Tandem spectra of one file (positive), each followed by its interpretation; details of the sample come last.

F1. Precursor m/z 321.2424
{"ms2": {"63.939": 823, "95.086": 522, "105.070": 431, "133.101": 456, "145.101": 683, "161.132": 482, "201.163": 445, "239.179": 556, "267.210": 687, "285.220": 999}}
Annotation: Low-mass fragments fit 161.132 C12H17+, 133.101 C10H13+, 105.070 C8H9+, 95.086 C7H11+. It comes off at 3.5 min.

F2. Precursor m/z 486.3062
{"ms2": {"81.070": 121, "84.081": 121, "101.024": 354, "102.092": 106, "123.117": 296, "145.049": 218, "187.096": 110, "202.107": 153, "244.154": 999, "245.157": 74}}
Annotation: Low-mass fragments fit 123.117 C9H15+, 102.092 C5H12NO+, 101.024 C4H5O3+, 84.081 C5H10N+, 81.070 C6H9+. It comes off at 3.5 min.

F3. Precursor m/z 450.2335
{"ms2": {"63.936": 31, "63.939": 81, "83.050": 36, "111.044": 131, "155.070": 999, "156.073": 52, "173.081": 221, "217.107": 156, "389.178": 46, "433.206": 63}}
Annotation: Low-mass fragments fit 155.070 C8H11O3+, 111.044 C6H7O2+. It comes off at 3.5 min.

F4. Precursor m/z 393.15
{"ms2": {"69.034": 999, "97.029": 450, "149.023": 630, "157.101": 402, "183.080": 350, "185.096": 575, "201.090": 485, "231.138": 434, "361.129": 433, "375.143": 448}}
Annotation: Low-mass fragments fit 157.101 C12H13+, 97.029 C5H5O2+, 69.034 C4H5O+. It comes off at 3.5 min.

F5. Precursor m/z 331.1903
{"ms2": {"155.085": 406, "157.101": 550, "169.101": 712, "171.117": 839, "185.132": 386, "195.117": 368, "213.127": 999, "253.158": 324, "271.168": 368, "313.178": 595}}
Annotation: Low-mass fragments fit 171.117 C13H15+, 157.101 C12H13+. It comes off at 3.4 min.

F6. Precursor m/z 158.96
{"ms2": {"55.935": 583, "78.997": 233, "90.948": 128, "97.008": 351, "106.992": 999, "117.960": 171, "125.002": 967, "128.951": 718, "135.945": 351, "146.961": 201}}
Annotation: Likely inorganic or metal-containing ion. It comes off at 3.5 min.

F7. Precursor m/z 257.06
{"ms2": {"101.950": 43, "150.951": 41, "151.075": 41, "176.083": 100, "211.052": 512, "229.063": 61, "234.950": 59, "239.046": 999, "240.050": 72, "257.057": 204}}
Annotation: Likely metal adduct ion. It comes off at 3.5 min.

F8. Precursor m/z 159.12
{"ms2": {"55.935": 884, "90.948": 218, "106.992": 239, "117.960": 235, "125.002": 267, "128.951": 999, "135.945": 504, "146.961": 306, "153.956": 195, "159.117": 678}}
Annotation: Unassigned. It comes off at 3.4 min.

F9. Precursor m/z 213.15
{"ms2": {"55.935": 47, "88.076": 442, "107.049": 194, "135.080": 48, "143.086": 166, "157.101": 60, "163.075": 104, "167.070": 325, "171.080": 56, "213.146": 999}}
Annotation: Low-mass fragments fit 157.101 C12H13+, 143.086 C11H11+. It comes off at 3.4 min.

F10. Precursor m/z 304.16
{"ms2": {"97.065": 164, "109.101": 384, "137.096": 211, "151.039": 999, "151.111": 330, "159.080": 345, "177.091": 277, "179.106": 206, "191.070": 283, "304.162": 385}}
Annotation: Low-mass fragments fit 97.065 C6H9O+. It comes off at 3.4 min.

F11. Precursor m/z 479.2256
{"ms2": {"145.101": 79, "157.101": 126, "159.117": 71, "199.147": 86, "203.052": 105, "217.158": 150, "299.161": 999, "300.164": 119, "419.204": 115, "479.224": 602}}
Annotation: Low-mass fragments fit 159.117 C12H15+, 145.101 C11H13+. It comes off at 3.5 min.

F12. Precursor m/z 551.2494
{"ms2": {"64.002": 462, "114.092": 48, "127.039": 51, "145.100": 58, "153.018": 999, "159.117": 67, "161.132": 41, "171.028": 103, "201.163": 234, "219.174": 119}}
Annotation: Low-mass fragments fit 159.117 C12H15+, 127.039 C6H7O3+. It comes off at 3.5 min.

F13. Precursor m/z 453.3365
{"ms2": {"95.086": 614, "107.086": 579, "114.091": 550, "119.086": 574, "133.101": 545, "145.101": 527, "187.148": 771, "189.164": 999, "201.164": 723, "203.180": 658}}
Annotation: Low-mass fragments fit 133.101 C10H13+, 119.086 C9H11+, 114.091 C6H12NO+, 107.086 C8H11+, 95.086 C7H11+. It comes off at 3.4 min.

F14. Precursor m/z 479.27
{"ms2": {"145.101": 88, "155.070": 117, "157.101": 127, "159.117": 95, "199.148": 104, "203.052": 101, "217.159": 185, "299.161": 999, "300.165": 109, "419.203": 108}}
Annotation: Low-mass fragments fit 159.117 C12H15+, 157.101 C12H13+, 155.070 C8H11O3+. It comes off at 3.5 min.

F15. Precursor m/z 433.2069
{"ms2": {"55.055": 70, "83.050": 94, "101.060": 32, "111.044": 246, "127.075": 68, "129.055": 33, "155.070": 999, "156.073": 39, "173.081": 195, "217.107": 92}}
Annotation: Low-mass fragments fit 155.070 C8H11O3+, 127.075 C7H11O2+, 111.044 C6H7O2+, 83.050 C5H7O+. It comes off at 3.5 min.

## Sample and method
Species: Euphorbiaceae
MS platform: Q-Exactive Plus
Preparation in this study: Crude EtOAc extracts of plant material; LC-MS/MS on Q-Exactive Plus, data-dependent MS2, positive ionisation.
Material: plant crude extract
Setting: New Caledonia
Method: Q-Exactive Plus, ddMS2, positive mode
Extract: ethyl acetate
Title: New Caledonian Euphorbiaceae part2
